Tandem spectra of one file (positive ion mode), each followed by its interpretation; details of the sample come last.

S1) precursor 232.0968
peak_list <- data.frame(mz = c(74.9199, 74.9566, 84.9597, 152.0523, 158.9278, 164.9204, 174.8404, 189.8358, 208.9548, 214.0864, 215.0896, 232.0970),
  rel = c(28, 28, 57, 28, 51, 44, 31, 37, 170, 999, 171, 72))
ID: C13H14NO3+; most likely C13H13NO3 as [M+H]+. No structure assigned. Elutes at 78 s.
Peaks: 232.0970 = C13H14NO3+ (precursor); 214.0864 = C13H12NO2+ loss of H2O

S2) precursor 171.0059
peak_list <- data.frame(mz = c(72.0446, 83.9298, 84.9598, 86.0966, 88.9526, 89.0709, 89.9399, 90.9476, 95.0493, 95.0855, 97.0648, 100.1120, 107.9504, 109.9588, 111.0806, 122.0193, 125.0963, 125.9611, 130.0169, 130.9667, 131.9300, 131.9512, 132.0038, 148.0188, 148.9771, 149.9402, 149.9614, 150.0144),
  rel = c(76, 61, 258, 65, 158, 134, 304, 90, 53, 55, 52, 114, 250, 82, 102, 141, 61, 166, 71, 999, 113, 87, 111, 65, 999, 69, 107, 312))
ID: Reads as inorganic or metal-containing ion. Elutes at 115 s.

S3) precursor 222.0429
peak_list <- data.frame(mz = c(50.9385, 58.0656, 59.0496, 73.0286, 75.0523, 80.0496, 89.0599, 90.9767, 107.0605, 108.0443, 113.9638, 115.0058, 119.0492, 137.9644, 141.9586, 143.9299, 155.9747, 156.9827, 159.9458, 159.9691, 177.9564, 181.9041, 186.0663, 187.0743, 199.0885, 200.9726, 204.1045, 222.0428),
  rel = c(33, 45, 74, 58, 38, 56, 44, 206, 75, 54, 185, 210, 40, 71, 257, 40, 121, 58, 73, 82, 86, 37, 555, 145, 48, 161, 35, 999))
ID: Ion formula probably C10H9ClN3O+. Elutes at 127 s.

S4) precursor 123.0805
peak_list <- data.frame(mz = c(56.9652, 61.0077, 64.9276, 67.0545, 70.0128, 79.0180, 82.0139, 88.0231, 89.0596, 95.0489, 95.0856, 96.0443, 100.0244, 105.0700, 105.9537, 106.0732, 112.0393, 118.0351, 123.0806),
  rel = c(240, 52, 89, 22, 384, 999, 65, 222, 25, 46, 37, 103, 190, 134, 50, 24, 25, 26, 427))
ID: C8H11O+; most likely C8H10O as [M+H]+. No structure assigned. Elutes at 132 s.

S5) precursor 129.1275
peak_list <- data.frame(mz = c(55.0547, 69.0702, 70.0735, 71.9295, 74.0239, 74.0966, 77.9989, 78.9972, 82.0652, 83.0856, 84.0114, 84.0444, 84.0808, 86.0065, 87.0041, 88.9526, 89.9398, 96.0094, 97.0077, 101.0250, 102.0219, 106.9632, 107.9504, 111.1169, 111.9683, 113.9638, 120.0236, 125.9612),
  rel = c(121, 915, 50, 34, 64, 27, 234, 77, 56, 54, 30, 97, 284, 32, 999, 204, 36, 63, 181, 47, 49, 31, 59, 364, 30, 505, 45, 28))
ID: Losses from the precursor: H2O to 111.1169. By mass alone: 111.1169 C8H15+, 84.0808 C5H10N+, 83.0856 C6H11+, 69.0702 C5H9+, 55.0547 C4H7+. Possible markers: 84.0808 (lysine or pipecolate immonium). Elutes at 135 s.

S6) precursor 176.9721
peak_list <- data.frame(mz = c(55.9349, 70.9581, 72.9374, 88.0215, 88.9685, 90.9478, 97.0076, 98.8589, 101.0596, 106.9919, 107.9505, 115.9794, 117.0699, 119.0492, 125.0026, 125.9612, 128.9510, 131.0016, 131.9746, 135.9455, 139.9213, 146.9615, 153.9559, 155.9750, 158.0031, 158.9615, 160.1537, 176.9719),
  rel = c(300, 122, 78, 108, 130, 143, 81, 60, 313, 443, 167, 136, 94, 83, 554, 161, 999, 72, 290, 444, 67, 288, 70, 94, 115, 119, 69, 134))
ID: Reads as inorganic or metal-containing ion. Elutes at 136 s.

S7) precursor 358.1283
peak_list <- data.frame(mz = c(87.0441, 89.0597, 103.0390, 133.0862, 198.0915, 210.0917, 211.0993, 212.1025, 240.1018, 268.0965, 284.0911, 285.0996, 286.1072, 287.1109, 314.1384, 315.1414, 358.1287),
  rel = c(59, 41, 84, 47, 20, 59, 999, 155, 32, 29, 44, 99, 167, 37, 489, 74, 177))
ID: Losses from the precursor: CO2 to 314.1384. By mass alone: 103.0390 C4H7O3+, 87.0441 C4H7O2+. Elutes at 136 s.

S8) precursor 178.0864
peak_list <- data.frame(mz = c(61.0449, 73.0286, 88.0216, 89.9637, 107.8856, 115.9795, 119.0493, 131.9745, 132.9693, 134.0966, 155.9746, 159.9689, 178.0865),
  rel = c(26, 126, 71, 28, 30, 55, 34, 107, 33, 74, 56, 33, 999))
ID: Ion formula probably C10H12NO2+. A better scan would help confirm this. Elutes at 137 s.

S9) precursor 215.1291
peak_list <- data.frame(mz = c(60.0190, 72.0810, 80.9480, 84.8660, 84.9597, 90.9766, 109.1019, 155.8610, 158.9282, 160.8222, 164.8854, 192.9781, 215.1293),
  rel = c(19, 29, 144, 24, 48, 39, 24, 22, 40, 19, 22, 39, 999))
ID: Reads as inorganic or metal-containing ion. Elutes at 146 s.

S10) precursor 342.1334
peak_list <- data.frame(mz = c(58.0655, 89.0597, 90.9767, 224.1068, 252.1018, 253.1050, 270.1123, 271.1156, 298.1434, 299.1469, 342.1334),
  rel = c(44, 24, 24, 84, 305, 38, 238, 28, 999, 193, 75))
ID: Losses from the precursor: CO2 to 298.1434. Ranked ion formulas (unconfirmed): C19H20NO5+ (59% of fragment height). Assuming C19H20NO5+: peaks explained: 298.1434 C18H20NO3+, 270.1123 C16H16NO3+, 252.1018 C16H14NO2+, 224.1068 C15H14NO+, 58.0655 C3H8N+. Elutes at 158 s.

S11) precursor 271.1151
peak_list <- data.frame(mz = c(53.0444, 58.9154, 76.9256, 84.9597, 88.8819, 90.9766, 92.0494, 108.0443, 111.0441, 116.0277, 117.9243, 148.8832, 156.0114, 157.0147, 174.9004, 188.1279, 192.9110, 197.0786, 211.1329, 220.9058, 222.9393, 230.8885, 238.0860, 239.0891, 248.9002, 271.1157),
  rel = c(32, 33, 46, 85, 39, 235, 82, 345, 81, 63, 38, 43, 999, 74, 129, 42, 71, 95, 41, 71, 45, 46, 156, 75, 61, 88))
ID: By mass alone: 108.0443 C6H6NO+, 92.0494 C6H6N+. Elutes at 161 s.

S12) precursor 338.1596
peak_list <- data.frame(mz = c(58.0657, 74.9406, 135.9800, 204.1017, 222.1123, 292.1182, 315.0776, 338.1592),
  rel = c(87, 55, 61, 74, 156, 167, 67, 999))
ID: Ion formula probably C17H24NO6+. Elutes at 169 s.
Peaks: 338.1592 = C17H24NO6+ (precursor); 292.1182 = C15H18NO5+ loss of C2H6O; 222.1123 = C12H16NO3+; 204.1017 = C12H14NO2+; 58.0657 = C3H8N+
Candidates for C17H23NO6 [M+H]+, with the chance of each: CCOC(=O)C1=C(C)NC(C)=C(C(=O)OCC)C1C1=COCCO1, p=0.20; ethyl 4-ethyl-4-(4-methoxy-3-nitrophenyl)-3-oxohexanoate, CCOC(=O)CC(=O)C(CC)(CC)c1ccc(OC)c([N+](=O)[O-])c1, p=0.03; none of these, p=0.77

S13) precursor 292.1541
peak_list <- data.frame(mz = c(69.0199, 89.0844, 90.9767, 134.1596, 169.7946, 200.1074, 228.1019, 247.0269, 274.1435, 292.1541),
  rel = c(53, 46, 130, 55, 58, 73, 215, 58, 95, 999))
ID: Ion formula probably C16H22NO4+. Elutes at 178 s.
Peaks: 292.1541 = C16H22NO4+ (precursor); 274.1435 = C16H20NO3+ loss of H2O; 228.1019 = C14H14NO2+ loss of C2H8O2; 200.1074 = C13H14NO+ loss of C3H8O3
Candidates for C16H21NO4 [M+H]+, with the chance of each: COC1OC(OC)C2C(c3c(C)cc(C)cc3C)=NOC12, p=0.20; CCOC(=O)CC1=C(O)c2c(C)cccc2N(CC)C1O, p=0.04; CCOC(=O)CC1=C(O)c2ccc(C)cc2N(CC)C1O, p=0.03; none of these, p=0.73

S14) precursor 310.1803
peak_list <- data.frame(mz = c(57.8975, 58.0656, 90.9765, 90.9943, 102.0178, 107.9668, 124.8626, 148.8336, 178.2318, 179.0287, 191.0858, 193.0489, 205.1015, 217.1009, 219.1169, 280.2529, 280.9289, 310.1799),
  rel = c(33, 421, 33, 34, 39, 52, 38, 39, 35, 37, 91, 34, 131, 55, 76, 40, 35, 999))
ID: The ion is C20H24NO2+. A better scan would help confirm this. Elutes at 182 s.
Peaks: 310.1799 = C20H24NO2+ (precursor); 219.1169 = C17H15+ loss of C3H9NO2; 217.1009 = C17H13+ loss of C3H11NO2; 205.1015 = C16H13+; 191.0858 = C15H11+; 58.0656 = C3H8N+

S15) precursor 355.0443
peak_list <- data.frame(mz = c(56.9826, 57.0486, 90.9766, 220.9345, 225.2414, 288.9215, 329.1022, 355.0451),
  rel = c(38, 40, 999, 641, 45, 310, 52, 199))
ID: Reads as inorganic or metal-containing ion. Elutes at 206 s.

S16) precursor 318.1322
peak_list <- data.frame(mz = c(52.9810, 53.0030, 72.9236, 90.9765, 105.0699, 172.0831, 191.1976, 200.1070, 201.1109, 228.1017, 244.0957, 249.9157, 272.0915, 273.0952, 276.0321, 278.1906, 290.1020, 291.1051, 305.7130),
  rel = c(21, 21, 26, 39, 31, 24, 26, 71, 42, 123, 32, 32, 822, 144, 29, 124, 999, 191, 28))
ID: C17H20NO5+; most likely C17H19NO5 as [M+H]+. No structure assigned. Elutes at 227 s.
Peaks: 290.1020 = C15H16NO5+ loss of C2H4; 272.0915 = C15H14NO4+ loss of C2H6O; 228.1017 = C14H14NO2+ loss of C3H6O3; 200.1070 = C13H14NO+

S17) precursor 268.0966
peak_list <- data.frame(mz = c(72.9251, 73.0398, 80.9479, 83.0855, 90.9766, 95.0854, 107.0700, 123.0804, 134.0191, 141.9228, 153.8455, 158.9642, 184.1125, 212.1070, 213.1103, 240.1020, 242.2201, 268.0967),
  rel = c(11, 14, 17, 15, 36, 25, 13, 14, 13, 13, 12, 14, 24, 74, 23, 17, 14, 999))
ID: The ion is C16H14NO3+. Elutes at 263 s.

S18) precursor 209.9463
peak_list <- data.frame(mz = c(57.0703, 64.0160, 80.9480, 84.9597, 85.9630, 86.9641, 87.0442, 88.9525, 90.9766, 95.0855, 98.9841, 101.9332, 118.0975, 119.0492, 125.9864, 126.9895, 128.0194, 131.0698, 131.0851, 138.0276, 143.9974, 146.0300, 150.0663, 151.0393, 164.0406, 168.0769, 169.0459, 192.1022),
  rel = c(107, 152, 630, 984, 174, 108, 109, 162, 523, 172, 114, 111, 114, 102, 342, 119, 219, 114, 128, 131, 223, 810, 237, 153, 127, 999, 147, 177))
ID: Unassigned. Elutes at 323 s.

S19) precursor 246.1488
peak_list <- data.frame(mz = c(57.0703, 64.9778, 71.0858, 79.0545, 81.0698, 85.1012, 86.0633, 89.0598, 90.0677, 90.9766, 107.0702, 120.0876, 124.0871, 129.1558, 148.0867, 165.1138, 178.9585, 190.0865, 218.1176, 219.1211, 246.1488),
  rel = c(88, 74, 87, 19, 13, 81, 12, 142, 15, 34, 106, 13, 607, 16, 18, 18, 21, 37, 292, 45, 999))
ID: Losses from the precursor: C2H4 to 218.1176. By mass alone: 124.0871 C6H10N3+, 89.0598 C4H9O2+, 85.1012 C6H13+, 71.0858 C5H11+, 57.0703 C4H9+. Possible markers: 89.0598 (polyethylene glycol unit). Elutes at 325 s.

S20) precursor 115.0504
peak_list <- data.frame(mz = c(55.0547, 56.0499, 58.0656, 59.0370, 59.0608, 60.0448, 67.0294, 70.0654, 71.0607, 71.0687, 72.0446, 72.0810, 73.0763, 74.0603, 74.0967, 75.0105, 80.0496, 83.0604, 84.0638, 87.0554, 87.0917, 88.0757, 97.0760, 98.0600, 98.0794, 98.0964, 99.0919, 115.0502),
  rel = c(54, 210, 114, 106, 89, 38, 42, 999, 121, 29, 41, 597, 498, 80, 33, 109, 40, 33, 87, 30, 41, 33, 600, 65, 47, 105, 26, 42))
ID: Ion formula probably C4H7N2O2+. This spectrum alone may not be enough to confirm it. Much of the strong signal is not assigned to this ion. Elutes at 465 s.

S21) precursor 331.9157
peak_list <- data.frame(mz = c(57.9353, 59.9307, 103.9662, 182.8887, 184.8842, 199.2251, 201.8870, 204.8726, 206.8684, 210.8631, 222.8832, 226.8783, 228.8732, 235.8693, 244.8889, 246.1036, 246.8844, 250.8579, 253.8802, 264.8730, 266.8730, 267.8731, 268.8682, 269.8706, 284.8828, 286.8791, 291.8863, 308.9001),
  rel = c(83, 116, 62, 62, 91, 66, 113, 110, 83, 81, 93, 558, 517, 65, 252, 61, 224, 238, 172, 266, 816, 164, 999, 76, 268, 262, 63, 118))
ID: Reads as inorganic or metal-containing ion. Elutes at 513 s.

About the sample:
MS platform: Q Exactive
Study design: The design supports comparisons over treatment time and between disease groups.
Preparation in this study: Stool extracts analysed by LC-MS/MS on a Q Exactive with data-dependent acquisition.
Sample metadata: run type: pooled QC
Dataset: Untargeted Metabolomics Samples UCSD
